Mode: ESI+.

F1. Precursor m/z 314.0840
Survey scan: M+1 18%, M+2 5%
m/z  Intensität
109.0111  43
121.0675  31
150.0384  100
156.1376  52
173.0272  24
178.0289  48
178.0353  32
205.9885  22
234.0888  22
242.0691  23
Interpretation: Unknown. Retention time: 3.1 min. CE 15.

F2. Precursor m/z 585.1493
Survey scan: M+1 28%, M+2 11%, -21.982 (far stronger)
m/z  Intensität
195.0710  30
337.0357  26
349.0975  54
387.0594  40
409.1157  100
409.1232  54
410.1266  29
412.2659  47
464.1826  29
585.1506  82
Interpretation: Precursor loses C6H8O6 to 409.1157. Retention time: 2.7 min. CE 15.

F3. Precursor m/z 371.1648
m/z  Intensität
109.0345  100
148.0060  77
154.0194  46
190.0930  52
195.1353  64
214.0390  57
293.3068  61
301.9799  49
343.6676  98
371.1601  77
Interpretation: Precursor loses C6H8O6 to 195.1353. Retention time: 4.5 min. CE 15.

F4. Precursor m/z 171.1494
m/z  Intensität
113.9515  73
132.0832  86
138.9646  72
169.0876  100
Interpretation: Ion formula probably C9H19N2O+. Another ion of the same compound would help confirm this. Some main peaks are unassigned, so the spectrum may be mixed. The spectrum may be mixed. Retention time: 0.5 min. CE 15.

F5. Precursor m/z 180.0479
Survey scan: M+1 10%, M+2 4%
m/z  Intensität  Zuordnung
109.0113  6  C6H5S+
111.0078  6
125.0585  6
136.0212  100  C7H6NS+
136.0250  27
152.0621  7
154.0461  10
164.0389  12
167.0760  15
180.0458  13  C9H10NOS+ precursor
Interpretation: Ion formula probably C9H10NOS+. Confidence 0.68. Retention time: 5.4 min. CE 15.

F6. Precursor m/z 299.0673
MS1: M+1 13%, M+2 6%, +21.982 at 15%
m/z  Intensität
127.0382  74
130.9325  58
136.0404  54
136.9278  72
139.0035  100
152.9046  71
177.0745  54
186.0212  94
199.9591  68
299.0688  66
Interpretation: Tentative formulas, best first: C12H15N2O5S+ 0.09. Retention time: 1.2 min. CE 15.

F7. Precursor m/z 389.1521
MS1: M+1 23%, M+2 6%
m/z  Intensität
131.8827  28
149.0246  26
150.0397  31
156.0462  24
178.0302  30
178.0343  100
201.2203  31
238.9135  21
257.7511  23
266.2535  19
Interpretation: Not annotated. Retention time: 3.6 min. CE 15.

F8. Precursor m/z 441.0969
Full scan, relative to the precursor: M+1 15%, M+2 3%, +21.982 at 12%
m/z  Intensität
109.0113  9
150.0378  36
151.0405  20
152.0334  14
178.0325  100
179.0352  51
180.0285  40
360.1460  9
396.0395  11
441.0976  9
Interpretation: C19H23N2O6S2+; most likely C19H22N2O6S2 as [M+H]+. No structure assigned. The selected precursor is its M+2 isotope peak. Confidence 0.82. Retention time: 2.9 min. CE 15.

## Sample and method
Instrument: Waters SYNAPT G2-S
